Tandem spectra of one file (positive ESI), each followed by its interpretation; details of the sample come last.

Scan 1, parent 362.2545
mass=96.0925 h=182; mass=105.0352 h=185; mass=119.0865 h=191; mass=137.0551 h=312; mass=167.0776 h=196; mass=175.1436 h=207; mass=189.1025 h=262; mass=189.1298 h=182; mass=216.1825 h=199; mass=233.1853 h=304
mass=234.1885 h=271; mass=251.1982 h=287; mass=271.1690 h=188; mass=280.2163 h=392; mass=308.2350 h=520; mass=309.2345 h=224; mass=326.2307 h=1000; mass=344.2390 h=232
Tentative composition C18H36NO6+. This scan alone may not settle the call. Some main peaks are unassigned, so the spectrum may be mixed. Elutes at 3.3 min.

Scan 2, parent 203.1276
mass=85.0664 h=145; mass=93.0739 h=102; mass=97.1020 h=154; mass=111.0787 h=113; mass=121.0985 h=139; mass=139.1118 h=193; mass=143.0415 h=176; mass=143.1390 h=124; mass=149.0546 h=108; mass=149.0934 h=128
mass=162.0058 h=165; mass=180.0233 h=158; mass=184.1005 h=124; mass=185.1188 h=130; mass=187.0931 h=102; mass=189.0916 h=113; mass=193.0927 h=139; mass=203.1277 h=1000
Neutral losses: CH2O2 + H2O to 139.1118. Fragment formulas: 139.1118 C9H15O+, 97.1020 C7H13+. Tentative composition C10H19O4+. Some main peaks are unassigned, so the spectrum may be mixed. Elutes at 3.6 min.

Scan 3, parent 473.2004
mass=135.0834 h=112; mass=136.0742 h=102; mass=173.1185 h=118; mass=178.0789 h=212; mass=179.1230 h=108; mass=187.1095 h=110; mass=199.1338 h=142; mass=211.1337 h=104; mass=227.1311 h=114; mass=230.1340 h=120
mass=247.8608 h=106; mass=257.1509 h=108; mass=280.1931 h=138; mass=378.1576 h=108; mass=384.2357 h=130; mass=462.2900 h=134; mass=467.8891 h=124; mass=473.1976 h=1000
Tentative composition C20H34NaO11+. This ion alone may not settle the call. Elutes at 3.5 min.

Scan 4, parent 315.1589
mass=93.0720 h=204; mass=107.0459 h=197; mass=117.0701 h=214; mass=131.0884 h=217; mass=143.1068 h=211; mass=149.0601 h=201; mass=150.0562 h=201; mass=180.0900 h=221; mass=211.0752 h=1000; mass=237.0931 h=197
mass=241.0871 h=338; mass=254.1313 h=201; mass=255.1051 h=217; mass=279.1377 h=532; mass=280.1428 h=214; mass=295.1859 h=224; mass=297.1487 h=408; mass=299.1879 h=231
Neutral losses: H2O to 297.1487, 2 H2O to 279.1377. Fragments: 297.1487 C19H21O3+, 279.1377 C19H19O2+, 211.0752 C14H11O2+. Ion C19H23O4+, likely [M+H]+ of C19H22O4; structure open. Some main peaks are unassigned, so the spectrum may be mixed. Elutes at 3.5 min.

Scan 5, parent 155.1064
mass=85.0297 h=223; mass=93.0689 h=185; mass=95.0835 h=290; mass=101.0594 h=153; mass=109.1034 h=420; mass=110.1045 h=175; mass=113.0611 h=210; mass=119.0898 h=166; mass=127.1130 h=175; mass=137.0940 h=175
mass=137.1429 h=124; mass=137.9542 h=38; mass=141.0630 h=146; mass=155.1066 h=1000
Peaks explained: 101.0594 C5H9O2+, 93.0689 C7H9+. Tentative composition C9H15O2+. Elutes at 3.7 min.

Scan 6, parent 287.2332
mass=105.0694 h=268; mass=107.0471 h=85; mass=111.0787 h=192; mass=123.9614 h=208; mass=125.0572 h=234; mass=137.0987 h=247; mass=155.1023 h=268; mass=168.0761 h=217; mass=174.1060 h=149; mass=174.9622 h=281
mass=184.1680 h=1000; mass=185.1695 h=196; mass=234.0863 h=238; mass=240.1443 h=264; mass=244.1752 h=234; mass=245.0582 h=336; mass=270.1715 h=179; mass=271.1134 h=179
No confident match or formula. Elutes at 3.4 min.

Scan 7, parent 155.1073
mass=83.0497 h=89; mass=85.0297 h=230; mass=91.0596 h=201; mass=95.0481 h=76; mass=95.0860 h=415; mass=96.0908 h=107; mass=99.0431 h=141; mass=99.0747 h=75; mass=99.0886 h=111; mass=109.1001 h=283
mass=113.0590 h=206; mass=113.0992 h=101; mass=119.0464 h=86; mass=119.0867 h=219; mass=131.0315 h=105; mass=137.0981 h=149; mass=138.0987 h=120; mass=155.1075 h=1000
Neutral losses: 2 H2O to 119.0867, C3H6 to 113.0590, C2H4O2 to 95.0860. Main product ions: 113.0590 C6H9O2+, 95.0860 C7H11+. Tentative composition C9H15O2+. Elutes at 3.7 min.

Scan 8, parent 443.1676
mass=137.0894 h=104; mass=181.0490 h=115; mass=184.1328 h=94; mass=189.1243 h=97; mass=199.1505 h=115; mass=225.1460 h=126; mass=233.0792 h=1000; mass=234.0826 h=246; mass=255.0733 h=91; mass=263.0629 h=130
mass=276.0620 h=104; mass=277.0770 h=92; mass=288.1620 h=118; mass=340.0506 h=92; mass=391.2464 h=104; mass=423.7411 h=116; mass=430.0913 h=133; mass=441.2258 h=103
Assigned ions: 233.0792 C11H14NaO4+, 225.1460 C11H22NaO3+. Tentative composition C22H28NaO8+. Elutes at 3.4 min.

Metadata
Sample origin: Homo sapiens
Instrument: maXis
This injection: extract: ethanol-water (1:1); clinical group: healthy; material: skin swab; method: C18 reverse phase, ESI positive, maXis
Data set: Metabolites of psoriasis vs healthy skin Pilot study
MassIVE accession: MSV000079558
